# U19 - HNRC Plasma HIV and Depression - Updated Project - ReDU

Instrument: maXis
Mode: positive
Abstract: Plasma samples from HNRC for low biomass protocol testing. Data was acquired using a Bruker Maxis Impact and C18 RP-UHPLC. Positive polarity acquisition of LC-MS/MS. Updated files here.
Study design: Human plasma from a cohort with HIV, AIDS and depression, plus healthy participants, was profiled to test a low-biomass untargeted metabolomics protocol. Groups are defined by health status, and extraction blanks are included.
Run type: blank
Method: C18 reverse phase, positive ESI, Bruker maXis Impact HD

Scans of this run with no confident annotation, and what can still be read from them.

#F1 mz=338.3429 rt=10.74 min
major (above 15% of base peak): [83.0853 [C6H11+]	95.0851 [C7H11+]	97.1005 [C7H13+]	100.0760 [C5H10NO+]	107.0847 [C8H11+]	121.1014 [C9H13+]	135.1166 [C10H15+]	149.1326 [C11H17+]	163.1483 [C12H19+]	338.3425 [precursor]]
Assignment: C22H44NO+; most likely C22H43NO as [M+H]+. No structure assigned. Confidence 0.96.

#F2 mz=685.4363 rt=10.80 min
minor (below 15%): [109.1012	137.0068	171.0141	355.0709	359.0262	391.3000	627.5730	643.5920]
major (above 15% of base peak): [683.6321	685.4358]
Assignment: Composition C42H63NaO4P+; not identified further. This ion alone may not settle the call.

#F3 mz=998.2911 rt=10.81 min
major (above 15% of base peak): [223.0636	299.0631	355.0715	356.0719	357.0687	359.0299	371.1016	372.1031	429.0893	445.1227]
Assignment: Reads as siloxane background ion. Confidence 0.95.

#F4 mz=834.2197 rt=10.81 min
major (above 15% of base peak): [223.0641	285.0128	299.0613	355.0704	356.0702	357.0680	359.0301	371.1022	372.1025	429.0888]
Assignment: Reads as siloxane background ion. Confidence 0.95.

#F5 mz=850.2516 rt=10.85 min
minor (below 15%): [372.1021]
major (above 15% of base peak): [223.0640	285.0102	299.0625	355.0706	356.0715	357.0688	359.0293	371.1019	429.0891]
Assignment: Reads as siloxane background ion. Confidence 0.95.

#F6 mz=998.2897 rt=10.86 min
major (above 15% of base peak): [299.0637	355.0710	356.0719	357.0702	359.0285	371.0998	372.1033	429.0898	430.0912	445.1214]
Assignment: Reads as siloxane background ion. Confidence 0.95.

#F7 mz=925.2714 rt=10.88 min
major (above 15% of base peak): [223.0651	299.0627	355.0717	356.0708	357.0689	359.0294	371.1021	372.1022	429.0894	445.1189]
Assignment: Reads as siloxane background ion. Confidence 0.95.

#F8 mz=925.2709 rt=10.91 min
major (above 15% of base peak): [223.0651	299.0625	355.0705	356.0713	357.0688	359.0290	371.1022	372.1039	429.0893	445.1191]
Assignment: Reads as siloxane background ion. Confidence 0.95.

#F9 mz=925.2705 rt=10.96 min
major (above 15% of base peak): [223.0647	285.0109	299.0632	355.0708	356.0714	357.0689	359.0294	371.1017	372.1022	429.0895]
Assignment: Reads as siloxane background ion. Confidence 0.95.

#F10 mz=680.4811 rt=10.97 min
minor (below 15%): [109.1009 [C8H13+]]
major (above 15% of base peak): [439.2099	495.2666 [C30H40O4P+]	496.2702	551.3284 [C34H48O4P+]	552.3334	607.3929 [C38H56O4P+]	608.3953 [C38H57O4P+•]	663.4542 [C42H64O4P+]	664.4570]
Assignment: [M+NH4]+ of C42H63O4P; best candidate, uncertain: Tris(2,4-di-tert-butylphenyl)phosphate, CC(C)(C)c1ccc(OP(=O)(Oc2ccc(C(C)(C)C)cc2C(C)(C)C)Oc2ccc(C(C)(C)C)cc2C(C)(C)C)c(C(C)(C)C)c1. Class: Organic phosphoric acids and derivatives. Confidence 0.63.
Ranked candidates for C42H63O4P [M+NH4]+: Tris(2,4-di-tert-butylphenyl)phosphate, CC(C)(C)c1ccc(OP(=O)(Oc2ccc(C(C)(C)C)cc2C(C)(C)C)Oc2ccc(C(C)(C)C)cc2C(C)(C)C)c(C(C)(C)C)c1 0.63; something else 0.37

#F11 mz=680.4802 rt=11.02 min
minor (below 15%): [359.0331]
major (above 15% of base peak): [439.2058 [C26H32O4P+]	495.2663 [C30H40O4P+]	496.2747 [C30H41O4P+•]	551.3284 [C34H48O4P+]	552.3315	607.3923 [C38H56O4P+]	608.3970	663.4534 [C42H64O4P+]	664.4582 [C42H65O4P+•]]
Assignment: Likely Tris(2,4-di-tert-butylphenyl)phosphate, CC(C)(C)c1ccc(OP(=O)(Oc2ccc(C(C)(C)C)cc2C(C)(C)C)Oc2ccc(C(C)(C)C)cc2C(C)(C)C)c(C(C)(C)C)c1 (C42H63O4P, [M+NH4]+). Class: Organic phosphoric acids and derivatives. Confidence 0.73.
Ranked candidates for C42H63O4P [M+NH4]+: Tris(2,4-di-tert-butylphenyl)phosphate, CC(C)(C)c1ccc(OP(=O)(Oc2ccc(C(C)(C)C)cc2C(C)(C)C)Oc2ccc(C(C)(C)C)cc2C(C)(C)C)c(C(C)(C)C)c1 0.73; something else 0.27

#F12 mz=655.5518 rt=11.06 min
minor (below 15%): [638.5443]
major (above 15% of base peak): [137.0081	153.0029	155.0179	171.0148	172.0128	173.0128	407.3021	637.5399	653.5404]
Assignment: Precursor loses H2O to 637.5399.

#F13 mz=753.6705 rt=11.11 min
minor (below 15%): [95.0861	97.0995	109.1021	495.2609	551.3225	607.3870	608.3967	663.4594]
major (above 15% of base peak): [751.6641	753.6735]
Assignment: Fragments with one fitting formula: 109.1021 C8H13+, 95.0861 C7H11+.

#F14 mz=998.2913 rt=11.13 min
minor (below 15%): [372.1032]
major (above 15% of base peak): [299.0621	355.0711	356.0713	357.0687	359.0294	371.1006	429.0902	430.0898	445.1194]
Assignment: Reads as siloxane background ion. Confidence 0.95.

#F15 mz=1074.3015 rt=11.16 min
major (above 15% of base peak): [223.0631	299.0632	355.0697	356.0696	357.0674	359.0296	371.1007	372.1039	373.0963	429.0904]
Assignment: Reads as siloxane background ion. Confidence 0.95.

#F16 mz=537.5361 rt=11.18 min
minor (below 15%): [215.8879	216.8845	225.0453	254.2491	285.0094]
major (above 15% of base peak): [214.8902	281.2951 [C18H37N2+]	282.2805 [C18H36NO+]	283.2843	299.3064 [C18H39N2O+]]
Assignment: Tentatively N-[2-(hexadecanoylamino)ethyl]hexadecanamide, CCCCCCCCCCCCCCCC(=O)NCCNC(=O)CCCCCCCCCCCCCCC or a related isomer (C34H68N2O2, [M+H]+). Confidence 0.50.
Ranked candidates for C34H68N2O2 [M+H]+: N-[2-(hexadecanoylamino)ethyl]hexadecanamide, CCCCCCCCCCCCCCCC(=O)NCCNC(=O)CCCCCCCCCCCCCCC 0.39; something else 0.61

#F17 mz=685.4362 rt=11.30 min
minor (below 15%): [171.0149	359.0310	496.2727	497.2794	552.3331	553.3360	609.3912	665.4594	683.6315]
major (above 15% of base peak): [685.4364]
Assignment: Ion formula probably C42H63NaO4P+. This ion alone may not settle the call.

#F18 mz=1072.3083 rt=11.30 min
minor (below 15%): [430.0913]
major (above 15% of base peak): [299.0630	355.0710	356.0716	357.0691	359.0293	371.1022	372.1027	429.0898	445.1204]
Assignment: Reads as siloxane background ion. Confidence 0.95.

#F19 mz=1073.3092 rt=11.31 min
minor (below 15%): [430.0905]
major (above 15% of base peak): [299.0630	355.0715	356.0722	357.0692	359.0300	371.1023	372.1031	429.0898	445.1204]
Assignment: Reads as siloxane background ion. Confidence 0.95.

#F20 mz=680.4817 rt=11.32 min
minor (below 15%): [609.3954]
major (above 15% of base peak): [439.2054 [C26H32O4P+]	495.2676 [C30H40O4P+]	496.2707	551.3303 [C34H48O4P+]	552.3326	607.3909 [C38H56O4P+]	608.3959	663.4520 [C42H64O4P+]	664.4582 [C42H65O4P+•]]
Assignment: [M+NH4]+ of C42H63O4P; best candidate, uncertain: Tris(2,4-di-tert-butylphenyl)phosphate, CC(C)(C)c1ccc(OP(=O)(Oc2ccc(C(C)(C)C)cc2C(C)(C)C)Oc2ccc(C(C)(C)C)cc2C(C)(C)C)c(C(C)(C)C)c1. Confidence 0.64.
Ranked candidates for C42H63O4P [M+NH4]+: Tris(2,4-di-tert-butylphenyl)phosphate, CC(C)(C)c1ccc(OP(=O)(Oc2ccc(C(C)(C)C)cc2C(C)(C)C)Oc2ccc(C(C)(C)C)cc2C(C)(C)C)c(C(C)(C)C)c1 0.64; something else 0.36

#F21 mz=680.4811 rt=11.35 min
minor (below 15%): [665.4609]
major (above 15% of base peak): [439.2049 [C26H32O4P+]	495.2671 [C30H40O4P+]	496.2700	551.3284 [C34H48O4P+]	552.3330	607.3915 [C38H56O4P+]	608.3933	663.4531 [C42H64O4P+]	664.4578]
Assignment: [M+NH4]+ of C42H63O4P; best candidate, uncertain: Tris(2,4-di-tert-butylphenyl)phosphate, CC(C)(C)c1ccc(OP(=O)(Oc2ccc(C(C)(C)C)cc2C(C)(C)C)Oc2ccc(C(C)(C)C)cc2C(C)(C)C)c(C(C)(C)C)c1. Confidence 0.64.
Ranked candidates for C42H63O4P [M+NH4]+: Tris(2,4-di-tert-butylphenyl)phosphate, CC(C)(C)c1ccc(OP(=O)(Oc2ccc(C(C)(C)C)cc2C(C)(C)C)Oc2ccc(C(C)(C)C)cc2C(C)(C)C)c(C(C)(C)C)c1 0.64; something else 0.36

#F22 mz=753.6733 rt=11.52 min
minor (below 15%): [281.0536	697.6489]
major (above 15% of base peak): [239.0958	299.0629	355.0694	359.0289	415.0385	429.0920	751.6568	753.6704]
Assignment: No confident match or formula.

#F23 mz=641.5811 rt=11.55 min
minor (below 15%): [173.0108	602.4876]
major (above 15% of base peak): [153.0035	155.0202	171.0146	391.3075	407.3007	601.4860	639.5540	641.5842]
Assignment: No confident match or formula.

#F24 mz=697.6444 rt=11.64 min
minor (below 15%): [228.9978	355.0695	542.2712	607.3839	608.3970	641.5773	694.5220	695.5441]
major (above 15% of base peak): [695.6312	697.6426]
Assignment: Ranked ion formulas (unconfirmed): C42H85N2O5+, score 0.08.

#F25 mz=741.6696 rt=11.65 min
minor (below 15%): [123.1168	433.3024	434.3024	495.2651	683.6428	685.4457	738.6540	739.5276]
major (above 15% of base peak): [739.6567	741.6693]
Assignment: Ranked ion formulas (unconfirmed): C44H89N2O6+, score 0.11. Fragments with one fitting formula: 123.1168 C9H15+.

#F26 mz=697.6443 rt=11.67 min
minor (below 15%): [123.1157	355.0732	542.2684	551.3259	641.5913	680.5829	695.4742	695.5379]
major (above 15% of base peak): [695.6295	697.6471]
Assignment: Ranked ion formulas (unconfirmed): C42H85N2O5+, score 0.10.

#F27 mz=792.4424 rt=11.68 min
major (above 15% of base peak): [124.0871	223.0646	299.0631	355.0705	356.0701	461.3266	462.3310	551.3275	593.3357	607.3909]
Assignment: Unknown.

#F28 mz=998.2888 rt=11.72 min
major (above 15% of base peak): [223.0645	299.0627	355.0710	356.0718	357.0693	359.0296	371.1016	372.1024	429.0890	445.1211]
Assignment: Reads as siloxane background ion. Confidence 0.95.

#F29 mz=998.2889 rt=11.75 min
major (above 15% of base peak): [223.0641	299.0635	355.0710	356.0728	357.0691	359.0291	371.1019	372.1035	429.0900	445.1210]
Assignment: Reads as siloxane background ion. Confidence 0.95.

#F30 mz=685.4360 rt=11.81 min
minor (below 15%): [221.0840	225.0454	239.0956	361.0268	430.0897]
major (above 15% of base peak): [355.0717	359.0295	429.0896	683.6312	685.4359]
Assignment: Composition C42H63NaO4P+; not identified further. This ion alone may not settle the call.
